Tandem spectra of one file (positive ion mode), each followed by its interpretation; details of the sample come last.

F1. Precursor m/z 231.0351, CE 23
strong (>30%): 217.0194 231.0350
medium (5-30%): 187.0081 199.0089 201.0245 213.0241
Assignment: Likely metal adduct ion. Elutes at 2.1 min.

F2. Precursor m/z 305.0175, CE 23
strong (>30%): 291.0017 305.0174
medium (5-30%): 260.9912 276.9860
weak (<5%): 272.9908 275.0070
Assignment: Likely metal adduct ion. Elutes at 2.1 min.

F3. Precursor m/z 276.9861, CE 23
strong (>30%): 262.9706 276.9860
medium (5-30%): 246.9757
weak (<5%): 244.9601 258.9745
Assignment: Likely inorganic or metal-containing ion. Elutes at 2.1 min.

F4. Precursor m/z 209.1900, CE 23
strong (>30%): 209.1899 [C14H25O+ (precursor)]
medium (5-30%): 135.0805
weak (<5%): 83.0855 [C6H11+ (loss of C8H14O)] 95.0854 [C7H11+ (loss of C7H14O)] 109.1012 [C8H13+ (loss of C6H12O)] 125.0961 [C8H13O+ (loss of C6H12)] 135.1170 [C10H15+ (loss of C4H10O)] 151.1478 [C11H19+ (loss of C3H6O)] 153.1274 [C10H17O+ (loss of C4H8)] 191.1794 [C14H23+ (loss of H2O)]
Assignment: Composition C14H25O+; not identified further. Elutes at 2.1 min.
Chance of each structure: 2,4,7,9-Tetramethyl-5-decyne-4,7-diol, CC(C)CC(C)(O)C#CC(C)(O)CC(C)C as [M+H-H2O]+, p=0.30; 1,3a,7,7,7a-pentamethyl-3,4,5,6-tetrahydro-1H-inden-2-one, CC1C(=O)CC2(C)CCCC(C)(C)C12C as [M+H]+, p=0.06; 2-hexyl-4,4-dimethylcyclohex-2-en-1-one, CCCCCCC1=CC(C)(C)CCC1=O as [M+H]+, p=0.03; 3-hexyl-5,5-dimethylcyclohex-2-en-1-one, CCCCCCC1=CC(=O)CC(C)(C)C1 as [M+H]+, p=0.03; none of these, p=0.58

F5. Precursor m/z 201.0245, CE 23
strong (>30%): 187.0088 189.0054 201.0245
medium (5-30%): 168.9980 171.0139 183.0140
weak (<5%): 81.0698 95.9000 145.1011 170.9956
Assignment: Losses from the precursor: H2O to 183.0140, CH4O to 168.9980. Elutes at 2.1 min.

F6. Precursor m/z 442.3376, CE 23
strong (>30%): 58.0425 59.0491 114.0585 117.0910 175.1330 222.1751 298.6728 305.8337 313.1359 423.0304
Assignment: [M+NH4]+ of C21H44O8; best candidate, uncertain: PPG (7), CC(O)COC(C)COC(C)COC(C)COC(C)COC(C)COC(C)CO. Elutes at 2.1 min.

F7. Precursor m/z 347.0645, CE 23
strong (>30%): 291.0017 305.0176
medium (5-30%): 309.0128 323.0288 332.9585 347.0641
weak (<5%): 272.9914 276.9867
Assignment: Losses from the precursor: C3H6 to 305.0176, C4H8 to 291.0017. Tentative formulas, best first: C10H19O11S+, score 0.08. Elutes at 2.1 min.

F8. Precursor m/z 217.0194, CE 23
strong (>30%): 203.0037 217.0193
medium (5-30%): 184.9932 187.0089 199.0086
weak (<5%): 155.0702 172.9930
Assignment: Losses from the precursor: H2O to 199.0086, CH2O to 187.0089, CH4O to 184.9932. Tentative formulas, best first: C8H10ClN2OS+, score 0.72. The first would be C8H9ClN2OS as [M+H]+. Under C8H10ClN2OS+: fragments: 203.0037 C7H8ClN2OS+, 199.0086 C8H8ClN2S+, 187.0089 C7H8ClN2S+, 184.9932 C7H6ClN2S+, 172.9930 C6H6ClN2S+. Elutes at 2.1 min.

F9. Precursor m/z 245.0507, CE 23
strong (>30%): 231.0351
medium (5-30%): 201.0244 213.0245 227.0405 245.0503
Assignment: Losses from the precursor: CH4O to 213.0245. Tentative formulas, best first: C10H14ClN2OS+, score 0.76; C9H14N2O2PS+, score 0.11. The first would be C10H13ClN2OS as [M+H]+. Under C10H14ClN2OS+: peaks explained: 231.0351 C9H12ClN2OS+, 227.0405 C10H12ClN2S+, 213.0245 C9H10ClN2S+, 201.0244 C8H10ClN2S+. Elutes at 2.1 min.

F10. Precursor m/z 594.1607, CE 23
strong (>30%): 577.1337 [C30H25O12+ (loss of NH3)]
weak (<5%): 80.9479
Assignment: Ion formula probably C30H28NO12+. Elutes at 2.1 min.

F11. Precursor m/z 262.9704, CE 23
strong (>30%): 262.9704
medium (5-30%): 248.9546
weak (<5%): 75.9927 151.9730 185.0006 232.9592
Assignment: Likely inorganic or metal-containing ion. Elutes at 2.1 min.

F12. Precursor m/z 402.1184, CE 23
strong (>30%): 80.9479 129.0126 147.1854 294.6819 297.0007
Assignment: Ion formula probably C20H20NO8+. Another ion of the same compound would help confirm this. Some main peaks are unassigned, so the spectrum may be mixed. Elutes at 2.1 min.

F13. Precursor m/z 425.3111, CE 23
strong (>30%): 59.0492 [C3H7O+] 117.0910 [C6H13O2+] 410.9358 411.9365
medium (5-30%): 80.9480 124.0881 175.1336 [C9H19O3+] 241.0631 284.1882
Assignment: Composition C21H45O8+; not identified further. Likely class: Organooxygen compounds. Elutes at 2.1 min.

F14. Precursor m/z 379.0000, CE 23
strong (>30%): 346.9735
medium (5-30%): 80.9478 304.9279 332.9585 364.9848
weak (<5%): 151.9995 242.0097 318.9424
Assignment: Likely inorganic or metal-containing ion. Elutes at 2.1 min.

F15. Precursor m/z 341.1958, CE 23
strong (>30%): 80.9478 99.0803 [C6H11O+] 155.1067 [C9H15O2+ (loss of C9H14O4)] 171.1017 [C9H15O3+ (loss of C9H14O3)] 341.1952 [C18H29O6+ (precursor)]
medium (5-30%): 55.0179 [C3H3O+] 145.8852 319.3916
Assignment: Ion formula probably C18H29O6+. Elutes at 2.1 min.

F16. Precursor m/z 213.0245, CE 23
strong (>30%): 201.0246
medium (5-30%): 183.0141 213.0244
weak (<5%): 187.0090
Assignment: Tentative formulas, best first: C9H10ClN2S+, score 0.50; C6H13O4S2+, score 0.49. The first would be C9H9ClN2S as [M+H]+. Elutes at 2.1 min.

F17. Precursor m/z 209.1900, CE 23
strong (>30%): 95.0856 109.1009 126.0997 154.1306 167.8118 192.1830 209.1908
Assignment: Composition C14H25O+; not identified further. A better scan would help confirm this. Some main peaks are unassigned, so the spectrum may be mixed. Elutes at 2.1 min.

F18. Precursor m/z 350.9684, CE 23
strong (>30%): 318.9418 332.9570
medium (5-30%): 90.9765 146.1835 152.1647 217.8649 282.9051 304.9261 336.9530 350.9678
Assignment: Likely inorganic or metal-containing ion. Elutes at 2.1 min.

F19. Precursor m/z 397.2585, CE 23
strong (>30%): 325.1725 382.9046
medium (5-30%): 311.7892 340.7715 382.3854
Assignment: Ion formula probably C22H37O6+. A better scan would help confirm this. Some main peaks are unassigned, so the spectrum may be mixed. Elutes at 2.2 min.

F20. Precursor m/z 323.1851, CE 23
strong (>30%): 323.1852 [C18H27O5+ (precursor)]
medium (5-30%): 163.1116 [C11H15O+ (loss of C7H12O4)]
weak (<5%): 83.0490 [C5H7O+] 101.0596 [C5H9O2+] 149.0597 [C9H9O2+ (loss of C9H18O3)] 161.0808 [C7H13O4+ (loss of C11H14O)] 267.1225 [C14H19O5+ (loss of C4H8)] 290.9117 304.9269 308.9202
Assignment: Ion formula probably C18H27O5+. Elutes at 2.2 min.

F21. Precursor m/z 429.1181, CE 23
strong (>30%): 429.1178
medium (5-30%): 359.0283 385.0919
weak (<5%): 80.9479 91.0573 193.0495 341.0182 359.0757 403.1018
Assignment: Likely siloxane background ion. Elutes at 2.2 min.

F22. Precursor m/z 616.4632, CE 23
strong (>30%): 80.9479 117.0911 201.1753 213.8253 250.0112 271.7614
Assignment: Ion formula probably C30H66NO11+. A better scan would help confirm this. Some main peaks are unassigned, so the spectrum may be mixed. Elutes at 2.2 min.

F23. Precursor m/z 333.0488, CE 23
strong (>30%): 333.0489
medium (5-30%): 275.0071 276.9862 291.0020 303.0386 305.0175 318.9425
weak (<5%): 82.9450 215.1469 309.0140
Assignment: Likely metal adduct ion. Elutes at 2.2 min.

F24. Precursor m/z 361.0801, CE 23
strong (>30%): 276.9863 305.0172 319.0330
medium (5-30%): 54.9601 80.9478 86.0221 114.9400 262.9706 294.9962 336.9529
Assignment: Losses from the precursor: C3H6 to 319.0330, C4H8 to 305.0172. Tentative formulas, best first: C13H18N2O8P+, score 0.11. Elutes at 2.2 min.

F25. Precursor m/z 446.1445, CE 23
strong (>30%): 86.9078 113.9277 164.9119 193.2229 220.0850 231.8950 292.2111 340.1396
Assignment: Ion formula probably C22H24NO9+. Another ion of the same compound would help confirm this. Elutes at 2.2 min.

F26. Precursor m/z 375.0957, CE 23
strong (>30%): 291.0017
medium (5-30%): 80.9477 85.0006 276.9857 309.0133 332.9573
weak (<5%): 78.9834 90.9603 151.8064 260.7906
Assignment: Tentative formulas, best first: C12H23O11S+, score 0.12. Elutes at 2.2 min.

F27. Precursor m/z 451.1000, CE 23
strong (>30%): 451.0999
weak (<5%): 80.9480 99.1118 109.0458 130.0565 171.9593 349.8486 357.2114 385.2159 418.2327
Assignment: Ion formula probably C22H20NaO9+. Another ion of the same compound would help confirm this. Elutes at 2.2 min.

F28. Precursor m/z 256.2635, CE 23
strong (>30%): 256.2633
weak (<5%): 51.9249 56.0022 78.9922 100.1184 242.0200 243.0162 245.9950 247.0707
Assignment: Ion formula probably C16H34NO+. A better scan would help confirm this. Elutes at 2.2 min.

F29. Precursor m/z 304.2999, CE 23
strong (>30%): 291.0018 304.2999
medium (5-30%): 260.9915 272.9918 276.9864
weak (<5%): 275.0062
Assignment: Ion formula probably C21H38N+. Some main peaks are unassigned, so the spectrum may be mixed. Elutes at 2.2 min.

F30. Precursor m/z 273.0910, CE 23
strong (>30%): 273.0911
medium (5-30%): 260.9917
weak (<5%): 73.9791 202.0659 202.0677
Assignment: Ion formula probably C19H13O2+. A better scan would help confirm this. Elutes at 2.2 min.

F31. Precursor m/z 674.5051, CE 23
strong (>30%): 117.0910 [C6H13O2+] 175.1328 [C9H19O3+]
medium (5-30%): 101.0963 [C6H13O+] 115.0753 [C6H11O2+] 193.2109 233.1750 [C12H25O4+] 462.4542 584.4778 645.9662 657.4801
Assignment: [M+NH4]+ of C33H68O12; best candidate, uncertain: PPG (11), CC(O)COC(C)COC(C)COC(C)COC(C)COC(C)COC(C)COC(C)COC(C)COC(C)COC(C)CO. Likely class: Organooxygen compounds. Elutes at 2.2 min.
Chance of each structure for C33H68O12 [M+NH4]+: PPG (11), CC(O)COC(C)COC(C)COC(C)COC(C)COC(C)COC(C)COC(C)COC(C)COC(C)COC(C)CO, p=0.68; none of these, p=0.32

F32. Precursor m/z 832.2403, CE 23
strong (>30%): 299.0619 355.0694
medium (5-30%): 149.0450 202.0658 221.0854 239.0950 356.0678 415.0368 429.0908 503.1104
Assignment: Likely siloxane background ion. A better scan would help confirm this. Elutes at 2.2 min.

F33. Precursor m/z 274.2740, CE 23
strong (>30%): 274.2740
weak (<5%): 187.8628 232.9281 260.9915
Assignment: Ion formula probably C16H36NO2+. Elutes at 2.2 min.

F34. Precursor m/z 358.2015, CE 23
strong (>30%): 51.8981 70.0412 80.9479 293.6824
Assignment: Ion formula probably C21H28NO4+. Elutes at 2.2 min.

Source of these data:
Source: Homo sapiens
Acquired on: Thermo Orbitrap Exploris 240
Time: 48 hours post infection
Strain: HFF-hTERT fibroblasts
Material: cultured fibroblast cells
Treatment: mock infection
Run details: sample source: Primary human fibroblast cells (HFF); infection status: Uninfected
Dataset: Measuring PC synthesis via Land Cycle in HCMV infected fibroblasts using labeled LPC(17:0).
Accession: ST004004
